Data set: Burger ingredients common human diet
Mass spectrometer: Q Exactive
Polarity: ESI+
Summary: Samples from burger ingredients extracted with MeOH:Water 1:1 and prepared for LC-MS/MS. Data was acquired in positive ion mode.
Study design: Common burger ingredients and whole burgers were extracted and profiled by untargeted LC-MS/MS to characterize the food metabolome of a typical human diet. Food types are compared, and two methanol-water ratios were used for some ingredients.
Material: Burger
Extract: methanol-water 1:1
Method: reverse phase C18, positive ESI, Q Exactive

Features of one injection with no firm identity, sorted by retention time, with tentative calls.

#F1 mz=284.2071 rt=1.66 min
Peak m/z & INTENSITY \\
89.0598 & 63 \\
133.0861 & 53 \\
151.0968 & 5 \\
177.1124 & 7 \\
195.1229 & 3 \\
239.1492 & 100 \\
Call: Tentatively 3,6,9,12,15-Pentaoxaheptadecan-1-ol, CCOCCOCCOCCOCCOCCO (C12H26O6, [M+NH4]+). Estimated probability 0.55.
Peak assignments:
89.0598 = C4H9O2+
133.0861 = C6H13O3+
151.0968 = C6H15O4+
239.1492 = C10H23O6+ (C2H7N lost)
Structure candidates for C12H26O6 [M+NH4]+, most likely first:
3,6,9,12,15-Pentaoxaheptadecan-1-ol, CCOCCOCCOCCOCCOCCO 0.55
other 0.45

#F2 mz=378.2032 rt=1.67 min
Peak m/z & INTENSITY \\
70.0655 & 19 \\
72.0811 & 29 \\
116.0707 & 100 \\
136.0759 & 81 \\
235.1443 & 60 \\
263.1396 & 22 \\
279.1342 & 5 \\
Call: [M+H]+ of C19H27N3O5; a weak lead is Tyr-Val-Pro, CC(C)C(NC(=O)C(N)Cc1ccc(O)cc1)C(=O)N1CCCC1C(=O)O or something close to it. Likely class: Carboxylic acids and derivatives. Estimated probability 0.52.
Peak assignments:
70.0655 = C4H8N+
72.0811 = C4H10N+
116.0707 = C5H10NO2+
136.0759 = C8H10NO+
235.1443 = C13H19N2O2+
263.1396 = C14H19N2O3+
279.1342 = C14H19N2O4+ (C5H9NO lost)
Structure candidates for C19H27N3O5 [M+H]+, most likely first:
Val-Tyr-Pro, CC(C)C(N)C(=O)NC(Cc1ccc(O)cc1)C(=O)N1CCCC1C(=O)O 0.27
Tyr-Val-Pro, CC(C)C(NC(=O)C(N)Cc1ccc(O)cc1)C(=O)N1CCCC1C(=O)O 0.20
other 0.53

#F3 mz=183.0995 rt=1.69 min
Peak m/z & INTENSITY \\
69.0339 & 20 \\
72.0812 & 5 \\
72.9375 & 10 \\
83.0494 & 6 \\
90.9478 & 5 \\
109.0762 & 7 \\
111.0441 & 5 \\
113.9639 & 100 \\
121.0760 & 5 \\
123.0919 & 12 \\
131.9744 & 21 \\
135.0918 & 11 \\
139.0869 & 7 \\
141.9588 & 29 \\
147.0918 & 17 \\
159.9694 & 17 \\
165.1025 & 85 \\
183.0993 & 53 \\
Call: Low-mass fragments fit 139.0869 C7H11N2O+, 135.0918 C8H11N2+, 123.0919 C7H11N2+, 109.0762 C6H9N2+, 72.0812 C4H10N+.

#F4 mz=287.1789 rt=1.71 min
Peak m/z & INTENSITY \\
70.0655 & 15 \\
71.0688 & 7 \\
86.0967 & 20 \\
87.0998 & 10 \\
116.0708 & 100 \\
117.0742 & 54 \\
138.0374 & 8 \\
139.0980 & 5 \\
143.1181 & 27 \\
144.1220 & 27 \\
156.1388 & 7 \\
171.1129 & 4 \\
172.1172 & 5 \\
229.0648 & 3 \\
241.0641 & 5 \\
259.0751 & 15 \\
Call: Low-mass fragments fit 156.1388 C9H18NO+, 143.1181 C7H15N2O+, 116.0708 C5H10NO2+, 86.0967 C5H12N+, 70.0655 C4H8N+. Often a marker: 86.0967 (leucine or isoleucine immonium), 70.0655 (proline immonium); isomers are possible.

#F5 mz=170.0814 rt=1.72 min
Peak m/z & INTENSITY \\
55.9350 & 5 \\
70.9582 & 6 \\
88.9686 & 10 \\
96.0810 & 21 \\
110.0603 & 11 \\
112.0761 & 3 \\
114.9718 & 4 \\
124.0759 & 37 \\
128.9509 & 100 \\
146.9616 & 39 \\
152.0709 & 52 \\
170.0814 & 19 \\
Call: Ion formula C8H12NO3+; adduct and structure open. Much of the strong signal is not assigned to this ion.

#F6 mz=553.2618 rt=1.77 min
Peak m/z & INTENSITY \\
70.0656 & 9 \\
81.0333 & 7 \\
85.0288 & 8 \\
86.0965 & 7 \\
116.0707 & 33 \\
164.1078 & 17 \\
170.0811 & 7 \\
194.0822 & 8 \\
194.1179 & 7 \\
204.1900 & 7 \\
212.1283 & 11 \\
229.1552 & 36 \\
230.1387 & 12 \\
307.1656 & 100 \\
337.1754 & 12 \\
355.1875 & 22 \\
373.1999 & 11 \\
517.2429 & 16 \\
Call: Mass differences fit C6H12O6 to 373.1999, C12H20O10 to 229.1552. Low-mass fragments fit 164.1078 C10H14NO+, 116.0707 C5H10NO2+, 86.0965 C5H12N+, 85.0288 C4H5O2+, 81.0333 C5H5O+, 70.0656 C4H8N+.

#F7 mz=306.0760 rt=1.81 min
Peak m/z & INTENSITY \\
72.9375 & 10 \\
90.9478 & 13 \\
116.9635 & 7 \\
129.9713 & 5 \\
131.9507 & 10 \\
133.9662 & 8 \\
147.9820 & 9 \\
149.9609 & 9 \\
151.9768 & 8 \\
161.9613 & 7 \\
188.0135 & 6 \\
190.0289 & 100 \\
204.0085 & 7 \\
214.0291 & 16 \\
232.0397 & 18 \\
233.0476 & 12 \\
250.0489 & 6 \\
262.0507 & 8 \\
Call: Likely iron adduct ion: FeC11H22O6+. Estimated probability 0.92.

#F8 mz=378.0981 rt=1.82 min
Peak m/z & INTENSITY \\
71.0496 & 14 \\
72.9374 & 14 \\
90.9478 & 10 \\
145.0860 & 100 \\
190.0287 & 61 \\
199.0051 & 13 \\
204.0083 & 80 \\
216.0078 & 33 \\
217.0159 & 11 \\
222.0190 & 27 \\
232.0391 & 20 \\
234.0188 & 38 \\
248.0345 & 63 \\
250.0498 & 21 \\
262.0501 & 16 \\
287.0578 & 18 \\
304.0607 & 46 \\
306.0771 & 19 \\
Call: Mass differences fit C6H10O4 to 232.0391. Low-mass fragments fit 145.0860 C7H13O3+, 71.0496 C4H7O+.

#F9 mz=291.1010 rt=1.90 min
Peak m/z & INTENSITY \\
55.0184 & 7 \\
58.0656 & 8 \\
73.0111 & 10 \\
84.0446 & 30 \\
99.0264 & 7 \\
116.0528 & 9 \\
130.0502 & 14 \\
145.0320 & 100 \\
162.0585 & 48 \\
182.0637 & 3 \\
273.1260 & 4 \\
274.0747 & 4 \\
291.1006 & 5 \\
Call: Tentatively CC=CSCC(NC(=O)CCC(N)C(=O)O)C(=O)O (C11H18N2O5S, [M+H]+). Estimated probability 0.66.
Peak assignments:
55.0184 = C3H3O+
58.0656 = C3H8N+
73.0111 = C3H5S+
84.0446 = C4H6NO+
99.0264 = C5H7S+
116.0528 = C5H10NS+
130.0502 = C5H8NO3+
145.0320 = C6H9O2S+
162.0585 = C6H12NO2S+
291.1006 = C11H19N2O5S+ (precursor)
Structure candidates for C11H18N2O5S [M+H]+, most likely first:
CC=CSCC(NC(=O)CCC(N)C(=O)O)C(=O)O 0.66
other 0.34

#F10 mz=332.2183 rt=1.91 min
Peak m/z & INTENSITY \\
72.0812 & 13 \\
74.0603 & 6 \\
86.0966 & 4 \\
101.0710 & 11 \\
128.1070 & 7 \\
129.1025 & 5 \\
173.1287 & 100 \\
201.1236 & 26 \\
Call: Ion C15H30N3O5+, likely [M+H]+ of C15H29N3O5; structure open. Estimated probability 0.97.
Peak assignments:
72.0812 = C4H10N+
74.0603 = C3H8NO+
86.0966 = C5H12N+
101.0710 = C4H9N2O+
128.1070 = C7H14NO+
129.1025 = C6H13N2O+
173.1287 = C8H17N2O2+
201.1236 = C9H17N2O3+
Structure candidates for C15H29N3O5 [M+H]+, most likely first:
Thr-Val-Leu, CC(C)CC(NC(=O)C(NC(=O)C(N)C(C)O)C(C)C)C(=O)O 0.20
Thr-Val-Ile, CCC(C)C(NC(=O)C(NC(=O)C(N)C(C)O)C(C)C)C(=O)O 0.14
other 0.66

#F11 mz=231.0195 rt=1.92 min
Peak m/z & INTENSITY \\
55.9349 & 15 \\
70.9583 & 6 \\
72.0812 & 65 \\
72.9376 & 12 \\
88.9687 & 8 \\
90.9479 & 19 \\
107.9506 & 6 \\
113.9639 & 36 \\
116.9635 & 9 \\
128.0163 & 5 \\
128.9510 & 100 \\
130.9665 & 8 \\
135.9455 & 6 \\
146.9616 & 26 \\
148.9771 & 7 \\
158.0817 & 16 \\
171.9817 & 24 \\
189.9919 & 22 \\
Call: Likely inorganic or metal-containing ion. Estimated probability 0.80.

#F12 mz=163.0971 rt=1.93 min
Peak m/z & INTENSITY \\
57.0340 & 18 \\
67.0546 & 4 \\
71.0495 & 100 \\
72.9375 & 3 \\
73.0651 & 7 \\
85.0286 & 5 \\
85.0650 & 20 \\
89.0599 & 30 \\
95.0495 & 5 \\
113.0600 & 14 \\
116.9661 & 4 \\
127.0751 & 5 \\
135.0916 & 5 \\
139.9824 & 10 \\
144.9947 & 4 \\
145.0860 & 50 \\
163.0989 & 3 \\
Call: Likely 1-butyrylglycerol, CCCC(=O)OCC(O)CO (C7H14O4, [M+H]+). Likely class: Glycerolipids. Estimated probability 0.74.
Peak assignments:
57.0340 = C3H5O+
67.0546 = C5H7+ (C2H8O4 lost)
71.0495 = C4H7O+ from *C(=O)CCC
73.0651 = C4H9O+ from *C(=O)CCC
85.0286 = C4H5O2+ (C3H10O2 lost)
85.0650 = C5H9O+ (C2H6O3 lost)
89.0599 = C4H9O2+ from *OC(=O)CCC
95.0495 = C6H7O+ (CH8O3 lost)
113.0600 = C6H9O2+ (CH6O2 lost)
127.0751 = C7H11O2+ (2 H2O lost)
145.0860 = C7H13O3+ (H2O lost)
Structure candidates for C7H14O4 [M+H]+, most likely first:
1-butyrylglycerol, CCCC(=O)OCC(O)CO 0.74
other 0.26

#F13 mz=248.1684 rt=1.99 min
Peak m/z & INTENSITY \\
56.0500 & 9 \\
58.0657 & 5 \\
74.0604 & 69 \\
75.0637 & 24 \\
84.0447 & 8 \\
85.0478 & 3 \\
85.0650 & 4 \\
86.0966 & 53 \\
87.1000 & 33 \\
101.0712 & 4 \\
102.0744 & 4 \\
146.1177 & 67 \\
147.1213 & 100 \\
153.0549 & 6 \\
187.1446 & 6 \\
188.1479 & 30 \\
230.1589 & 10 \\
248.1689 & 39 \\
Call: Mass differences fit H2O to 230.1589, C2H4O2 to 188.1479. Low-mass fragments fit 146.1177 C7H16NO2+, 86.0966 C5H12N+, 74.0604 C3H8NO+, 58.0657 C3H8N+, 56.0500 C3H6N+. Often a marker: 86.0966 (leucine or isoleucine immonium); isomers are possible.

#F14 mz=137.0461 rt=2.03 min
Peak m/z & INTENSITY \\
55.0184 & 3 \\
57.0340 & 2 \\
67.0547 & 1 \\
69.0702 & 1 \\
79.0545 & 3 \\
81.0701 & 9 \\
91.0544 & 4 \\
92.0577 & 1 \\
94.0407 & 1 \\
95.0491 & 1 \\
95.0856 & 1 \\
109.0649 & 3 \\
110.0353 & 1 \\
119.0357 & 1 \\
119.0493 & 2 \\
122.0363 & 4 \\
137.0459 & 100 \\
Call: Ion formula C5H5N4O+; adduct and structure open.

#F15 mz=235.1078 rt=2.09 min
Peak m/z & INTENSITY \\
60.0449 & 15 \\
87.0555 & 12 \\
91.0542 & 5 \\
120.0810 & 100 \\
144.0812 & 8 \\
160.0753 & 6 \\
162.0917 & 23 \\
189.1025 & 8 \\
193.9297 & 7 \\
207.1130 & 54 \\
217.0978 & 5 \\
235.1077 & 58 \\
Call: [M+H]+ of C12H14N2O3; a weak lead is CYCLO(-PHE-SER), O=C1NC(Cc2ccccc2)C(=O)NC1CO or something close to it. Estimated probability 0.62.
Peak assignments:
60.0449 = C2H6NO+
87.0555 = C3H7N2O+
91.0542 = C7H7+
120.0810 = C8H10N+
144.0812 = C10H10N+ (C2H5NO3 lost)
160.0753 = C10H10NO+ (C2H5NO2 lost)
162.0917 = C10H12NO+ (C2H3NO2 lost)
189.1025 = C11H13N2O+ (CH2O2 lost)
207.1130 = C11H15N2O2+ (CO lost)
217.0978 = C12H13N2O2+ (H2O lost)
235.1077 = C12H15N2O3+ (precursor)
Structure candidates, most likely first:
CYCLO(-PHE-SER), O=C1NC(Cc2ccccc2)C(=O)NC1CO as [M+H]+ 0.62
Ser-phe, NC(CO)C(=O)NC(Cc1ccccc1)C(=O)O as [M+H-H2O]+ 0.06
other 0.32

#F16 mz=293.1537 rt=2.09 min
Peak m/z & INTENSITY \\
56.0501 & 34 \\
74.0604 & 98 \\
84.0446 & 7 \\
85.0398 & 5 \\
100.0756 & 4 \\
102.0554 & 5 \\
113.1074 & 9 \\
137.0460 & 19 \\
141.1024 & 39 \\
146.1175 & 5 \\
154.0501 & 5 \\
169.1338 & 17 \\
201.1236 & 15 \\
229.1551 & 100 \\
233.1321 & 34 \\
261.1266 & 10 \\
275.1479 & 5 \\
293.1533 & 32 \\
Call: Ion C12H25N2O4S+, likely [M+H]+ of C12H24N2O4S; structure open. Likely class: Carboxylic acids and derivatives. Estimated probability 0.78.
Peak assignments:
56.0501 = C3H6N+
74.0604 = C3H8NO+
84.0446 = C4H6NO+
85.0398 = C3H5N2O+
100.0756 = C5H10NO+
102.0554 = C4H8NO2+
113.1074 = C6H13N2+
141.1024 = C7H13N2O+
146.1175 = C7H16NO2+
154.0501 = C7H8NO3+
169.1338 = C9H17N2O+
201.1236 = C9H17N2O3+ (C3H8OS lost)
229.1551 = C11H21N2O3+ (CH4OS lost)
233.1321 = C10H21N2O2S+ (C2H4O2 lost)
261.1266 = C11H21N2O3S+ (CH4O lost)
293.1533 = C12H25N2O4S+ (precursor)

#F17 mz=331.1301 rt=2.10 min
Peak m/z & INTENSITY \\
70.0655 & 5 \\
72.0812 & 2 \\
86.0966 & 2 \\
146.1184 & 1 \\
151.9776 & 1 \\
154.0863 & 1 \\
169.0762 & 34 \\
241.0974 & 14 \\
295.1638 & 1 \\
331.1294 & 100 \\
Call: Mass differences fit C6H10O5 to 169.0762. Low-mass fragments fit 86.0966 C5H12N+, 70.0655 C4H8N+. Tentative formulas, best first: C17H19N2O5+, score 0.22.

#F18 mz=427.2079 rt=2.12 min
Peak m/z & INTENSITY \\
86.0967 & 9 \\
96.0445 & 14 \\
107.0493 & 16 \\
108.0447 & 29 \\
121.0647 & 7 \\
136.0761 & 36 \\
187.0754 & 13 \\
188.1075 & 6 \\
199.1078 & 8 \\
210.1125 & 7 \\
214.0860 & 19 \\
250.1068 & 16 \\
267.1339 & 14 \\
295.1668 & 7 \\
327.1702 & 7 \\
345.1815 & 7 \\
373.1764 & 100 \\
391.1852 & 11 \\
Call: Ion formula probably C20H31N2O8+. Estimated probability 0.50.
Peak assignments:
86.0967 = C5H12N+
96.0445 = C5H6NO+
107.0493 = C7H7O+
108.0447 = C6H6NO+
121.0647 = C8H9O+
136.0761 = C8H10NO+
187.0754 = C12H11O2+
188.1075 = C12H14NO+
199.1078 = C9H15N2O3+
210.1125 = C11H16NO3+
214.0860 = C13H12NO2+
250.1068 = C13H16NO4+
267.1339 = C13H19N2O4+
295.1668 = C15H23N2O4+
327.1702 = C19H23N2O3+
345.1815 = C19H25N2O4+ (CH6O4 lost)
373.1764 = C20H25N2O5+ (3 H2O lost)
391.1852 = C20H27N2O6+ (2 H2O lost)

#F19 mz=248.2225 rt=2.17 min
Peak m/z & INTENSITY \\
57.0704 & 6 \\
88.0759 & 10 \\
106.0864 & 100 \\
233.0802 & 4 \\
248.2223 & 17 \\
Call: Ion C13H30NO3+, likely [M+H]+ of C13H29NO3; structure open. Estimated probability 0.82.
Peak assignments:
57.0704 = C4H9+
88.0759 = C4H10NO+
106.0864 = C4H12NO2+
248.2223 = C13H30NO3+ (precursor)

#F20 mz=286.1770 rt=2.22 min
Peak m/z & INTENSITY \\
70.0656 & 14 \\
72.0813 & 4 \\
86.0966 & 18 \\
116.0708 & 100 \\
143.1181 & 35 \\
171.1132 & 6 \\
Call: [M+H]+ of C13H23N3O4; a weak lead is Ala-Val-Pro, CC(N)C(=O)NC(C(=O)N1CCCC1C(=O)O)C(C)C or something close to it. Likely class: Carboxylic acids and derivatives. Estimated probability 0.52.
Peak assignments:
70.0656 = C4H8N+
86.0966 = C5H12N+
116.0708 = C5H10NO2+
143.1181 = C7H15N2O+
171.1132 = C8H15N2O2+
Structure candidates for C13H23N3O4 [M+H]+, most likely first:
Ala-Val-Pro, CC(N)C(=O)NC(C(=O)N1CCCC1C(=O)O)C(C)C 0.52
Val-Ala-Pro, CC(NC(=O)C(N)C(C)C)C(=O)N1CCCC1C(=O)O 0.04
CC(C)CC(N)C(=O)NCC(=O)N1CCCC1C(=O)O 0.04
other 0.40

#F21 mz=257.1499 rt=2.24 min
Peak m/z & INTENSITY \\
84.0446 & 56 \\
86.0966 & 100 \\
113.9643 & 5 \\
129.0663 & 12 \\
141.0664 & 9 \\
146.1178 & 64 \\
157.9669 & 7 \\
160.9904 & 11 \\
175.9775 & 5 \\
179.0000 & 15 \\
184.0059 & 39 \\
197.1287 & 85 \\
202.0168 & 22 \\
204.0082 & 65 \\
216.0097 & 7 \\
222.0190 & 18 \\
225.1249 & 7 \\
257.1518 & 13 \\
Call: Ion C12H21N2O4+, likely [M+H]+ of C12H20N2O4; structure open. Likely class: Carboxylic acids and derivatives. Estimated probability 0.81.
Peak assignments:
84.0446 = C4H6NO+
86.0966 = C5H12N+
129.0663 = C5H9N2O2+
141.0664 = C6H9N2O2+
146.1178 = C7H16NO2+
197.1287 = C10H17N2O2+ (C2H4O2 lost)
257.1518 = C12H21N2O4+ (precursor)
Structure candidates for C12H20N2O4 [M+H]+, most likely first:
Pyroglutamylleucine methyl ester, COC(=O)C(CC(C)C)NC(=O)C1CCC(=O)N1 0.07
CCC(C)C(NC(=O)C1CCC(=O)N1)C(=O)OC (in silico) 0.04
CCCCC(NC(=O)C1CCC(=O)N1)C(=O)OC 0.03
other 0.86

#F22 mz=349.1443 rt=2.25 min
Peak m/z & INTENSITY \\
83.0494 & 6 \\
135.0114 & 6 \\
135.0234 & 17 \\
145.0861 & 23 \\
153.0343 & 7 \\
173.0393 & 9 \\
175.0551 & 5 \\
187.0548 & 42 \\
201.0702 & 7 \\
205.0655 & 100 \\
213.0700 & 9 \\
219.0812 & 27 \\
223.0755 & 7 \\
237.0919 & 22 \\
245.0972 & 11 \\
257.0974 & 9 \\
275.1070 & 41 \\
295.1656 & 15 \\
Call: Tentative formulas, best first: C22H21O4+, score 0.90. Assuming C22H21O4+: assigned ions: 275.1070 C19H15O2+, 257.0974 C19H13O+, 245.0972 C18H13O+, 237.0919 C16H13O2+, 223.0755 C15H11O2+, 219.0812 C16H11O+, 213.0700 C17H9+, 205.0655 C15H9O+, 201.0702 C16H9+, 145.0861 C7H13O3+, 83.0494 C5H7O+.

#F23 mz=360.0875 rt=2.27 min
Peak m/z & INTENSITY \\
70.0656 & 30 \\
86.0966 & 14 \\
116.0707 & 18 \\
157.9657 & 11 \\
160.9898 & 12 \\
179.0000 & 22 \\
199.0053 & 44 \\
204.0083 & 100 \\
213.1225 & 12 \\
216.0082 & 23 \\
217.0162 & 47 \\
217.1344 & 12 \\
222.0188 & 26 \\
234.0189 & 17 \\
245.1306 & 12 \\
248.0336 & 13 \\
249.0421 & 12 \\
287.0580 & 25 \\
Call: Low-mass fragments fit 116.0707 C5H10NO2+, 86.0966 C5H12N+, 70.0656 C4H8N+. Often a marker: 70.0656 (proline immonium); isomers are possible.

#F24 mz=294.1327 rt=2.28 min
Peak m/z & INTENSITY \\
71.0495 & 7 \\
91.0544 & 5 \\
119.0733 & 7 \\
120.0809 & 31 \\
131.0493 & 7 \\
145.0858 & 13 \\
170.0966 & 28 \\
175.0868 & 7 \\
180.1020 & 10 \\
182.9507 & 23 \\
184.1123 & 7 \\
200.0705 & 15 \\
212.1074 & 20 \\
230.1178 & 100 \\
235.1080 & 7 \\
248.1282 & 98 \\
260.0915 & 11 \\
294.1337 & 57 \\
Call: Mass differences fit CH2O2 to 248.1282. Tentative formulas, best first: C15H20NO5+, score 0.64. The first would be C15H19NO5 as [M+H]+. Assuming C15H20NO5+: fragment formulas: 260.0915 C14H14NO4+, 248.1282 C14H18NO3+, 230.1178 C14H16NO2+, 212.1074 C14H14NO+, 200.0705 C12H10NO2+, 184.1123 C13H14N+, 180.1020 C10H14NO2+, 170.0966 C12H12N+, 145.0858 C7H13O3+, 131.0493 C9H7O+, 120.0809 C8H10N+, 91.0544 C7H7+, 71.0495 C4H7O+. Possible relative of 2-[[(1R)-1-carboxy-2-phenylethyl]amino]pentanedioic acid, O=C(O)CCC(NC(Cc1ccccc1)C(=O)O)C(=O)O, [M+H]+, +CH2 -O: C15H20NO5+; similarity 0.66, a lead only.

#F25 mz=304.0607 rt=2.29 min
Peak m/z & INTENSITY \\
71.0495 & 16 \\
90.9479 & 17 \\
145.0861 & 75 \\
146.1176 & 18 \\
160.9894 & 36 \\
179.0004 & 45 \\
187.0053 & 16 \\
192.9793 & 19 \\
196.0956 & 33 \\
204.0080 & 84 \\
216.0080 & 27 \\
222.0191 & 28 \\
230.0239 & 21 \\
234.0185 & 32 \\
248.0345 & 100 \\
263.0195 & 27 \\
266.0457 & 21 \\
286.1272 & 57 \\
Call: Low-mass fragments fit 145.0861 C7H13O3+, 71.0495 C4H7O+.
